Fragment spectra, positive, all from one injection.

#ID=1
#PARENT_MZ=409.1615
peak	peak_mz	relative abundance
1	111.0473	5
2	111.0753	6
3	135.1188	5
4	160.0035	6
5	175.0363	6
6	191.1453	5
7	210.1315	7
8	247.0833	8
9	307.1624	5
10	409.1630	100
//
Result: Tentative composition C22H26NaO6+. A better scan would help confirm this. tR 5.2 min.

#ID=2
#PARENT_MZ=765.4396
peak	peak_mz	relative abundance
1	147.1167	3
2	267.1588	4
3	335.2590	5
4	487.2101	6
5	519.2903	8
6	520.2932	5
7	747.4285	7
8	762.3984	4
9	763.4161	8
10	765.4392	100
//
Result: Precursor loses H2O to 747.4285. Low-mass fragments fit 147.1167 C11H15+. No formula scored well. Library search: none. tR 6.2 min.

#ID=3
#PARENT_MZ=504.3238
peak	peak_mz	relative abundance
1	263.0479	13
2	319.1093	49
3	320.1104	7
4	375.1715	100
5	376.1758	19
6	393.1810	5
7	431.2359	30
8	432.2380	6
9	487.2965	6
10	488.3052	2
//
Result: [M+NH4]+ of C29H43O4P; best candidate, uncertain: CC(C)(C)c1cc2c(c(C(C)(C)C)c1)OP(=O)(O)Oc1c(cc(C(C)(C)C)cc1C(C)(C)C)C2. (p = 0.61). tR 6.8 min.
Ranked candidates for C29H43O4P [M+NH4]+: CC(C)(C)c1cc2c(c(C(C)(C)C)c1)OP(=O)(O)Oc1c(cc(C(C)(C)C)cc1C(C)(C)C)C2, p=61%; none of these, p=39%
Annotated peaks: 319.1093: C17H20O4P+; 375.1715: C21H28O4P+; 431.2359: C25H36O4P+ loss of C4H11N; 487.2965: C29H44O4P+ loss of NH3

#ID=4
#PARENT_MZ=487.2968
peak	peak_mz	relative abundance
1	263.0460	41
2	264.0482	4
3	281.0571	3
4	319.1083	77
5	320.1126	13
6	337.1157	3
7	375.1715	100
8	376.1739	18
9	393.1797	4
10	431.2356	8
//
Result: [M+H]+ of C29H43O4P; best candidate, uncertain: CC(C)(C)c1cc2c(c(C(C)(C)C)c1)OP(=O)(O)Oc1c(cc(C(C)(C)C)cc1C(C)(C)C)C2. Likely class: Organic phosphoric acids and derivatives. (p = 0.58). tR 6.8 min.
Ranked candidates for C29H43O4P [M+H]+: CC(C)(C)c1cc2c(c(C(C)(C)C)c1)OP(=O)(O)Oc1c(cc(C(C)(C)C)cc1C(C)(C)C)C2, p=58%; none of these, p=42%
Annotated peaks: 263.0460: C13H12O4P+; 319.1083: C17H20O4P+; 375.1715: C21H28O4P+; 431.2356: C25H36O4P+ loss of C4H8

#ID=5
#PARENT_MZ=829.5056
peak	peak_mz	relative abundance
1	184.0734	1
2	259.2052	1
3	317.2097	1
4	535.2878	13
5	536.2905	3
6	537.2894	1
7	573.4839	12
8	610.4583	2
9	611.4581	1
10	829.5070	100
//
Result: Tentative composition C45H74NaO12+. (p = 0.60). tR 6.9 min.
Annotated peaks: 259.2052: C18H27O+; 829.5070: precursor

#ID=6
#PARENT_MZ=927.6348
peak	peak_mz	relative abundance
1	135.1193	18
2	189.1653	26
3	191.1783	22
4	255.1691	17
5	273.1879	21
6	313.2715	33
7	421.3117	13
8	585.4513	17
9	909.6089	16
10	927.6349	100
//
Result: No formula scored well. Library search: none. tR 7.2 min.

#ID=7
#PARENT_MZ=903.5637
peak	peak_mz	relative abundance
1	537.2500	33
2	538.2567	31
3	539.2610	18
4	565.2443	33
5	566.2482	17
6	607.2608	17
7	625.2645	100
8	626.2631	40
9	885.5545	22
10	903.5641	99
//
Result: Tentative composition C55H75N4O7+. This spectrum alone may not be enough to confirm it. (p = 0.64). tR 7.8 min.
Ranked candidates for C55H74N4O7 [M+H]+: C=Cc1c(C)c2cc3nc(c4c5nc(cc6[nH]c(cc1[nH]2)c(C)c6CC)C(C)=C5C(=O)OC4(O)C(=O)OC)C(CCC(=O)OCC=C(C)CCCC(C)CCCC(C)CCCC(C)C)C3C, p=10%; none of these, p=90%
Annotated peaks: 537.2500: C32H33N4O4+; 565.2443: C33H33N4O5+; 566.2482: C33H34N4O5+•; 625.2645: C35H37N4O7+; 885.5545: C55H73N4O6+ loss of H2O; 903.5641: precursor

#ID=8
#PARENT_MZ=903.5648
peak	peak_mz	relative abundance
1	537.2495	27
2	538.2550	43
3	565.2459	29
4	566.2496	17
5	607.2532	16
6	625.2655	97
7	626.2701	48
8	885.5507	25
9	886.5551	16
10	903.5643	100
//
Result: Tentative composition C55H75N4O7+. This spectrum alone may not be enough to confirm it. (p = 0.53). tR 7.8 min.
Annotated peaks: 537.2495: C32H33N4O4+; 565.2459: C33H33N4O5+; 566.2496: C35H36NO6+; 607.2532: C35H35N4O6+; 625.2655: C35H37N4O7+; 626.2701: C35H38N4O7+•; 885.5507: C55H73N4O6+ loss of H2O; 886.5551: C55H74N4O6+•

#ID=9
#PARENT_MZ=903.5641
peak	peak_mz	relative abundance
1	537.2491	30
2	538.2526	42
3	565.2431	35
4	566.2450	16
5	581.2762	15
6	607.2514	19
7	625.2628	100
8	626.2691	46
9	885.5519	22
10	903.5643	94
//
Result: Tentative composition C55H75N4O7+. This spectrum alone may not be enough to confirm it. (p = 0.63). tR 7.8 min.
Ranked candidates for C55H74N4O7 [M+H]+: C=Cc1c(C)c2cc3nc(c4c5nc(cc6[nH]c(cc1[nH]2)c(C)c6CC)C(C)=C5C(=O)OC4(O)C(=O)OC)C(CCC(=O)OCC=C(C)CCCC(C)CCCC(C)CCCC(C)C)C3C, p=10%; none of these, p=90%
Annotated peaks: 537.2491: C32H33N4O4+; 538.2526: C29H36N3O7+; 565.2431: C33H33N4O5+; 581.2762: C34H37N4O5+; 607.2514: C35H35N4O6+; 625.2628: C35H37N4O7+; 885.5519: C55H73N4O6+ loss of H2O; 903.5643: precursor

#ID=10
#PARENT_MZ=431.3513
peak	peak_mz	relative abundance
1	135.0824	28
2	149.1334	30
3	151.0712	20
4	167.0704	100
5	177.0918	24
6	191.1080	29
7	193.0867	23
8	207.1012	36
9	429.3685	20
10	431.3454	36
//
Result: The ion is C28H47O3+. tR 9.0 min.

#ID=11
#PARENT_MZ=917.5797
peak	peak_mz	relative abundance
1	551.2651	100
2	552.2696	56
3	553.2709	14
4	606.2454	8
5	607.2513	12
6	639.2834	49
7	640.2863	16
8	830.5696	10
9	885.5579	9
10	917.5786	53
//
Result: Tentative composition C56H77N4O7+. (p = 0.68). tR 9.3 min.
Ranked candidates for C56H76N4O7 [M+H]+: C=Cc1c(C)c2cc3nc(c4c5nc(cc6[nH]c(cc1[nH]2)c(C)c6CC)C(C)=C5C(=O)OC4(OC)C(=O)OC)C(CCC(=O)OCC=C(C)CCCC(C)CCCC(C)CCCC(C)C)C3C, p=16%; C=Cc1c2[nH]c(c1C)C=C1N=C(C(=C(O)C(=O)OC)C3=NC(=CC4=NC(=C2)C(C)=C4CC)C(C)=C3C(=O)OC)C(CCC(=O)OCC=C(C)CCCC(C)CCCC(C)CCCC(C)C)C1C, p=6%; none of these, p=78%
Annotated peaks: 551.2651: C33H35N4O4+; 552.2696: C30H38N3O7+; 606.2454: C37H36NO7+; 607.2513: C35H35N4O6+; 639.2834: C36H39N4O7+; 917.5786: precursor

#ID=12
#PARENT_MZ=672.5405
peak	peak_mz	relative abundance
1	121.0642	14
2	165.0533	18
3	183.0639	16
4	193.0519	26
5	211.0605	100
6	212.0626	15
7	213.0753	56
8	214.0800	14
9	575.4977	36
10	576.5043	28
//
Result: No formula scored well. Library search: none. tR 9.4 min.

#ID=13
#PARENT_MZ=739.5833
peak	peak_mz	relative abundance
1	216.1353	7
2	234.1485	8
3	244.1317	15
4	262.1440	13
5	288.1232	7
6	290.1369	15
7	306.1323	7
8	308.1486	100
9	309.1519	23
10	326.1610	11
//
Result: Ranked ion formulas (unconfirmed): C42H79N2O8+ 0.31. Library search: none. tR 9.4 min.

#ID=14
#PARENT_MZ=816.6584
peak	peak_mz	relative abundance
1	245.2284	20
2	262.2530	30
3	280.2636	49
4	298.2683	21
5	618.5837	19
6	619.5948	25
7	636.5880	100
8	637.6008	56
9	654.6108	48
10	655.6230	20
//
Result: Ion C46H90NO10+, likely [M+H]+ of C46H89NO10; structure open. (p = 0.86). tR 9.9 min.
Annotated peaks: 262.2530: C18H32N+; 280.2636: C18H34NO+; 618.5837: C40H76NO3+; 636.5880: C40H78NO4+; 655.6230: C41H83O5+

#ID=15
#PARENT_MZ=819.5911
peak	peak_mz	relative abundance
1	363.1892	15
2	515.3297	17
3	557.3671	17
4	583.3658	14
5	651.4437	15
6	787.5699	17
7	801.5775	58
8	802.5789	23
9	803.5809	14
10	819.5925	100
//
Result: Precursor loses H2O to 801.5775. No formula scored well. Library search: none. tR 10.0 min.

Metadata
Sample origin: Acer (maple)
Acquired on: maXis
This injection: extract: DCM:MeOH 2:1; material: maple leaves; method: maXis Q-TOF, C18, positive ESI
Study: 3DAtta texana fungus garden
